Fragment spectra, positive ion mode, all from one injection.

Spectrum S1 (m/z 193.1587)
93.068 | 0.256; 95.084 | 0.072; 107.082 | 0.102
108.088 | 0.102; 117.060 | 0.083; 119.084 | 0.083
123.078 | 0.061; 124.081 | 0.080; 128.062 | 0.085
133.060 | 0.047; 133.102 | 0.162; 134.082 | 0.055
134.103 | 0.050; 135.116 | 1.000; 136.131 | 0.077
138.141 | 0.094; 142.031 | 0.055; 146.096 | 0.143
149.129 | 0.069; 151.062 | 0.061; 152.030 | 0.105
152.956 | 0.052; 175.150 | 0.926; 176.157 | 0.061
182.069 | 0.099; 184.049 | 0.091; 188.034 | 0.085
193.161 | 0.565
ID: Low-mass fragments fit 135.116 C10H15+. Eluted at 225 s.

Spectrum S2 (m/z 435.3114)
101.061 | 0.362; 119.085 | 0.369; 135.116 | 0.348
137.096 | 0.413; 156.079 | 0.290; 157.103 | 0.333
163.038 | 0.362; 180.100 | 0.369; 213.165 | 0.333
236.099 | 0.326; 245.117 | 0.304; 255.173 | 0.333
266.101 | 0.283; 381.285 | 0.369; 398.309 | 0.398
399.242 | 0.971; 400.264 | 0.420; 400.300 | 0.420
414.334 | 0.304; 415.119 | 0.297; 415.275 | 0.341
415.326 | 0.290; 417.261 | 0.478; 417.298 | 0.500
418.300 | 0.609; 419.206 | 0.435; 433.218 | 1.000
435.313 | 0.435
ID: Tentative composition C26H43O5+. This scan alone may not settle the call. Eluted at 224 s.

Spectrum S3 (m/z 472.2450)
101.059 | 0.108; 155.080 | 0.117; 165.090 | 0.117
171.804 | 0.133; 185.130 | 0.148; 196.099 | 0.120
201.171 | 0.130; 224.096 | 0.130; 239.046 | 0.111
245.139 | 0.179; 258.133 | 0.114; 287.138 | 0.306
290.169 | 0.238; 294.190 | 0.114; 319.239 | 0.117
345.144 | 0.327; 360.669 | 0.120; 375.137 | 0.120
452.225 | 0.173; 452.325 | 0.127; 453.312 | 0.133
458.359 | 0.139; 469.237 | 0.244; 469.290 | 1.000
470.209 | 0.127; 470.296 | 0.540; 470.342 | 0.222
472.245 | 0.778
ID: Composition C25H34N3O6+; not identified further. This scan alone may not settle the call. Eluted at 223 s.

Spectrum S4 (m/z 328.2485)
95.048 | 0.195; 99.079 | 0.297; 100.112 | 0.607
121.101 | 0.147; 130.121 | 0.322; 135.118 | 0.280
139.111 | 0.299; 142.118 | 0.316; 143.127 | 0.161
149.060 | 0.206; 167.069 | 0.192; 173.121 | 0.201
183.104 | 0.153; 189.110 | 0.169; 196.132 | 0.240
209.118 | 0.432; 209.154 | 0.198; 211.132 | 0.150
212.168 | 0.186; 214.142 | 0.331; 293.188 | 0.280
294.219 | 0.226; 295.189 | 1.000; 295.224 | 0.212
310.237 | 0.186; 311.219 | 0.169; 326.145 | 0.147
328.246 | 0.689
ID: Tentative composition C18H34NO4+. Eluted at 221 s.

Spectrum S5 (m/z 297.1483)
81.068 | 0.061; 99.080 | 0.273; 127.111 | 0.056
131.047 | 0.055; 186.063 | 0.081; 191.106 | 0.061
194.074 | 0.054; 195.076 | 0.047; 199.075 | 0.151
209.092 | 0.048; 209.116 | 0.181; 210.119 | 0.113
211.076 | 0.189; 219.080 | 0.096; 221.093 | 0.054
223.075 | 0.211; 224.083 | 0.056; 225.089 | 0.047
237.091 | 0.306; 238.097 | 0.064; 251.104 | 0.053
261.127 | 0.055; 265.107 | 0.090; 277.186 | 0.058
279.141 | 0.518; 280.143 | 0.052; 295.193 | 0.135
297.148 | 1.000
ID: Ion C19H21O3+, likely [M+H]+ of C19H20O3; structure open. Eluted at 222 s.

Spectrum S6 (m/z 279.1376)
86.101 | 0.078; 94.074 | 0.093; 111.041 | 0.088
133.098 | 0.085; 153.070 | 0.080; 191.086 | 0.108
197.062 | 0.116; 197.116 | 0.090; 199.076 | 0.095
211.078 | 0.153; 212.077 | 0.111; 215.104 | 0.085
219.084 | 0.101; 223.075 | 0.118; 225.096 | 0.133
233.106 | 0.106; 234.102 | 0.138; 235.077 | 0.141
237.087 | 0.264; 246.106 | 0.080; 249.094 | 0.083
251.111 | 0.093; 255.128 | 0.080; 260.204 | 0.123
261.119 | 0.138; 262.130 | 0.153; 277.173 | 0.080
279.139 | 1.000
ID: Losses from the precursor: C4H8 to 223.075. Low-mass fragments fit 153.070 C12H9+. Eluted at 222 s.

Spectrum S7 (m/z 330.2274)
97.064 | 0.037; 99.081 | 0.046 C6H11O+; 100.112 | 0.125 C6H14N+
105.033 | 0.089 C7H5O+; 107.084 | 0.037; 109.098 | 0.046
125.057 | 0.049; 130.122 | 0.222 C7H16NO+; 131.130 | 0.044
135.080 | 0.041 C9H11O+ (loss of C8H21NO4); 139.110 | 0.066; 142.124 | 0.066
143.092 | 0.039; 149.059 | 1.000 C9H9O2+ (loss of C8H23NO3); 155.102 | 0.072
171.101 | 0.037; 173.122 | 0.059; 197.120 | 0.041
209.116 | 0.358; 211.140 | 0.037; 214.143 | 0.045 C11H20NO3+ (loss of C6H12O2)
216.157 | 0.047; 293.208 | 0.072; 295.191 | 0.694
296.196 | 0.117; 311.214 | 0.039; 312.254 | 0.064
328.246 | 0.050
ID: Tentative composition C17H32NO5+. Confidence 0.89. Eluted at 223 s.
Chance of each structure for C17H28O5 [M+NH4]+: CC1CCC2C(C)C(CCO)OC3OC4(C)CCC1C32OO4: 0.13; COCC1OC2OC3(C)CCC4C(C)CCC(C1C)C24OO3: 0.05; other: 0.82

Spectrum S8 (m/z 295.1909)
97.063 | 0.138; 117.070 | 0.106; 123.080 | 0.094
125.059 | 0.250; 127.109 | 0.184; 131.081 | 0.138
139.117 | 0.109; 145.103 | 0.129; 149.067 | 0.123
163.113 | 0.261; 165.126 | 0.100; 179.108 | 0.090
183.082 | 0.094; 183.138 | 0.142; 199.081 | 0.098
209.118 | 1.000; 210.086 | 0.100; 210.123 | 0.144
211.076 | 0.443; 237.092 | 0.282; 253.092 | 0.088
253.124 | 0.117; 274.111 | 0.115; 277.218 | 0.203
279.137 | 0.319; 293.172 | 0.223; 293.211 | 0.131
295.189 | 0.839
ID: Composition C17H27O4+; not identified further. This scan alone may not settle the call. Eluted at 223 s.

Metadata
Organism: Homo sapiens
MS platform: maXis
Study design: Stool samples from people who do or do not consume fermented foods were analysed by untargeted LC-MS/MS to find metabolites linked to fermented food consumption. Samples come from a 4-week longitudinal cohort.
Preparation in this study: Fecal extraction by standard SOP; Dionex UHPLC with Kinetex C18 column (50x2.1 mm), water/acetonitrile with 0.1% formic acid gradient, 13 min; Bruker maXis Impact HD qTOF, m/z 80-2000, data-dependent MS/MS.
Run details: material: feces
Study: Danone fermentation study
MassIVE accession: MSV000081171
